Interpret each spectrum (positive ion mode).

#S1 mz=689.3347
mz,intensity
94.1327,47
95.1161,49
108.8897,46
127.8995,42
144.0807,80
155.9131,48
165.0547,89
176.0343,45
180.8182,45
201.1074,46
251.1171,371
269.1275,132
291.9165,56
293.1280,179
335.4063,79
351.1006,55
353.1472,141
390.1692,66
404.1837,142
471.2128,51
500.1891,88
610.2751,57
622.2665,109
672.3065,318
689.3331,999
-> Mass differences fit NH3 to 672.3065. Low-mass fragments fit 144.0807 C10H10N+. Tentative formulas, best first: C41H45N4O6+ 0.30. Observed at 5.5 min.

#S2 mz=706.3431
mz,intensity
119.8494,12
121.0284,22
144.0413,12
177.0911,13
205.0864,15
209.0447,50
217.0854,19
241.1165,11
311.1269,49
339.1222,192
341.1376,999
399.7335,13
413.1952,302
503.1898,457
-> Tentative formulas, best first: C36H52NO13+ 0.50; C29H57NO16P+ 0.09. The first would be C36H48O13 as [M+NH4]+. Under C36H52NO13+: fragment formulas: 503.1898 C26H31O10+, 413.1952 C24H29O6+, 341.1376 C20H21O5+, 339.1222 C20H19O5+, 311.1269 C19H19O4+, 209.0447 C10H9O5+. Observed at 5.6 min.

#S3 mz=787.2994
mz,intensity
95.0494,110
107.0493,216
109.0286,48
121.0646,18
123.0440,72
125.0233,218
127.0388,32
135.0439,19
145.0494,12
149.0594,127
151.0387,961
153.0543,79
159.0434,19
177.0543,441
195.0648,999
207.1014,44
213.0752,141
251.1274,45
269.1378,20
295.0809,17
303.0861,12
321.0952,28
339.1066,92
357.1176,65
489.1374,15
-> Low-mass fragments fit 125.0233 C6H5O3+, 123.0440 C7H7O2+, 107.0493 C7H7O+, 95.0494 C6H7O+. Observed at 5.7 min.

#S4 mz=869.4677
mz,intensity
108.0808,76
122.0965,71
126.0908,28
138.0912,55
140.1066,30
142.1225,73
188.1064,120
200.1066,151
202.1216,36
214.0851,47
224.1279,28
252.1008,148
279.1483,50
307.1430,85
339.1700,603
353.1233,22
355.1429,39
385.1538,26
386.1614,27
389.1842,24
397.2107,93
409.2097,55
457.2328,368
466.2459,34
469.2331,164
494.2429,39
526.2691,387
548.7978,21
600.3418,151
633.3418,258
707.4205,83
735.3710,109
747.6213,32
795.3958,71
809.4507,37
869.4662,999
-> Low-mass fragments fit 142.1225 C8H16NO+, 138.0912 C8H12NO+, 122.0965 C8H12N+, 108.0808 C7H10N+. Observed at 5.7 min.

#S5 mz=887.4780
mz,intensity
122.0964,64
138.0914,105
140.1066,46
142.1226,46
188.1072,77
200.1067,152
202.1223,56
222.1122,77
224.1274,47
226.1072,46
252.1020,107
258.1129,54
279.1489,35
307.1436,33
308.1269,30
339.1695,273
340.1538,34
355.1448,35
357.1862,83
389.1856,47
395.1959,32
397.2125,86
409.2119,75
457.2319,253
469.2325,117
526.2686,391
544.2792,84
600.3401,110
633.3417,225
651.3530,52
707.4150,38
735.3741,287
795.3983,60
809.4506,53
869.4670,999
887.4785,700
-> Mass differences fit H2O to 869.4670. Low-mass fragments fit 138.0914 C8H12NO+, 122.0964 C8H12N+. Observed at 5.7 min.

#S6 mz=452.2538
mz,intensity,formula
66.9882,23,
84.0929,20,
170.0968,73,C12H12N+
249.1368,40,
251.1536,999,C17H19N2+
261.2102,30,
266.1375,82,C14H20NO4+
283.1439,46,C17H19N2O2+
303.1486,38,
335.1754,177,C21H23N2O2+
376.2343,38,
420.2276,92,C25H30N3O3+
452.2541,858,C26H34N3O4+ (precursor)
-> Ion C26H34N3O4+, likely [M+H]+ of C26H33N3O4; structure open. Observed at 5.7 min.

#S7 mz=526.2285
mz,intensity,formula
85.0289,21,
150.8576,11,
151.0385,34,
165.0545,324,C9H9O3+
182.1177,88,C10H16NO2+
183.0643,13,
233.1754,12,
234.1483,14,
248.0910,15,
262.1069,999,C14H16NO4+
280.1176,18,
286.1422,65,C17H20NO3+
288.1247,18,
288.1594,14,
314.1383,131,C18H20NO4+
323.2330,14,
332.1487,394,C18H22NO5+
340.1119,12,
346.1638,30,
-> Ion C25H36NO11+, likely [M+H]+ of C25H35NO11; structure open. Likely class: Prenol lipids. Observed at 5.8 min.

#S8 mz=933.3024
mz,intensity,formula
71.0497,81,C4H7O+
85.0287,91,C4H5O2+
128.8473,30,
165.9641,36,
194.2342,39,
335.4119,40,
405.0598,271,C22H13O8+
423.0715,109,C22H15O9+
479.1333,999,C26H23O9+
511.4492,40,
553.5687,36,
585.2086,33,
757.8728,41,
-> Ion C44H53O22+, likely [M+H-2H2O]+ of C44H56O24; structure open. Observed at 5.8 min.

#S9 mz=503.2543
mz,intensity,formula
119.0854,21,
144.0802,21,
158.0837,89,
167.0703,23,
169.0758,262,C11H9N2+
170.0840,28,
171.0914,72,C11H11N2+
177.0912,25,
182.0838,42,
184.9709,18,
196.0984,67,
208.0632,66,
209.0706,231,C13H9N2O+
240.0885,287,C14H12N2O2+•
241.0966,350,C14H13N2O2+
257.1488,30,
263.1526,28,
275.1307,35,
292.1327,24,
304.1577,31,
307.1536,56,C17H23O5+
308.1647,44,C20H22NO2+
318.1467,23,
319.1564,296,C21H21NO2+•
320.1639,422,C21H22NO2+
321.1593,34,
325.1527,36,
335.1737,85,C21H23N2O2+
336.1824,999,C21H24N2O2+•
337.1895,184,C21H25N2O2+
341.1398,34,
436.9340,19,
460.2084,32,
471.2267,51,C29H31N2O4+
486.2276,100,C30H32NO5+
503.2537,788,C30H35N2O5+ (precursor)
-> Ion formula probably C30H35N2O5+. Observed at 5.8 min.

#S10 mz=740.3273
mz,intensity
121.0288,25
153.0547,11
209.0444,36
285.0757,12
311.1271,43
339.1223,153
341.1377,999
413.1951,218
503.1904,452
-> Tentative formulas, best first: C39H50NO13+ 0.49. Observed at 5.8 min.

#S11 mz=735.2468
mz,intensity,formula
261.7762,10,
309.0725,110,C16H14NaO5+
331.0993,999,C12H20NaO9+
349.1084,39,
383.1467,45,
617.1781,45,
691.2552,22,
735.2441,159,C33H44NaO17+ (precursor)
-> Ion formula probably C33H44NaO17+. Observed at 5.8 min.

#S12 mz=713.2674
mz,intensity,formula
71.0498,132,C4H7O+
75.9515,37,
82.9247,33,
85.0289,226,C4H5O2+
129.0546,92,C6H9O3+
151.0385,121,C8H7O3+
163.0387,63,C9H7O3+
177.0547,97,C10H9O3+
181.0479,52,
195.0644,120,C10H11O4+
213.0749,44,C10H13O5+
240.9225,41,
259.0958,119,C15H15O4+
269.0818,47,C16H13O4+
287.0906,999,C16H15O5+
299.0898,93,C17H15O5+
305.1018,118,C16H17O6+
309.1570,56,
313.0697,174,C17H13O6+
329.1017,47,C18H17O6+
331.0811,479,C17H15O7+
353.1015,50,C20H17O6+
361.1613,52,
387.1414,61,
405.1541,43,C21H25O8+
421.4747,45,
463.7551,45,
603.7841,47,
677.3647,98,
-> Ion formula probably C33H45O17+. Another ion of the same compound would help confirm this. Observed at 5.8 min.

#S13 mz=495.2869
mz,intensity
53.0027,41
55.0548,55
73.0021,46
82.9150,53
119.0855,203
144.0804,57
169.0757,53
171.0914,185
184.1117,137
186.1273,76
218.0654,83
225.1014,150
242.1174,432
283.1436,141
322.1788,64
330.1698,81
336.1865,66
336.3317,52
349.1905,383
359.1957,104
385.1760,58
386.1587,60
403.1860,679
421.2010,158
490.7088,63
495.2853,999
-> Low-mass fragments fit 171.0914 C11H11N2+, 144.0804 C10H10N+, 119.0855 C9H11+, 55.0548 C4H7+. Observed at 5.9 min.

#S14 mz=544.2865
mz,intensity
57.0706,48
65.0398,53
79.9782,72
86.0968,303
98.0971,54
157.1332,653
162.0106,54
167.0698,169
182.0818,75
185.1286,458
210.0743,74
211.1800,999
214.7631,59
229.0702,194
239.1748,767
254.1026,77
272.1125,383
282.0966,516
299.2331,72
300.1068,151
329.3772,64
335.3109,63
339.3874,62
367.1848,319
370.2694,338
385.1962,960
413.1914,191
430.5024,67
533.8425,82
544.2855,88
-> Low-mass fragments fit 98.0971 C6H12N+, 86.0968 C5H12N+. Commonly read as 86.0968 (leucine or isoleucine immonium), though other structures fit. Tentative formulas, best first: C25H42N3O10+ 0.16. Observed at 5.9 min.

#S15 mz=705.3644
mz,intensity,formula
64.8873,33,
144.0806,67,C10H10N+
157.0870,34,
235.0864,45,C15H11N2O+
319.7620,42,
336.8439,42,
341.1856,123,C20H25N2O3+
568.8387,41,
665.7150,49,
688.3375,362,C42H46N3O6+
705.3635,999,C42H49N4O6+ (precursor)
-> Ion formula probably C42H49N4O6+. Observed at 5.9 min.

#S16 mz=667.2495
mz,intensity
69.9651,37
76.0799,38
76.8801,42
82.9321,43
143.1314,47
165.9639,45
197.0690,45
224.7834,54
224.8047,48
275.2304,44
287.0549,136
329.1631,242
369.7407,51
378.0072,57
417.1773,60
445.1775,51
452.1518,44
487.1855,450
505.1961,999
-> Ion formula probably C32H41O15+. The selected precursor is its M+2 isotope peak. Observed at 6.0 min.

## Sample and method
Source: Catharanthus roseus
Mass spectrometer: Orbitrap Fusion
Setting: botanical garden, adult live plants
Material: flower
Title: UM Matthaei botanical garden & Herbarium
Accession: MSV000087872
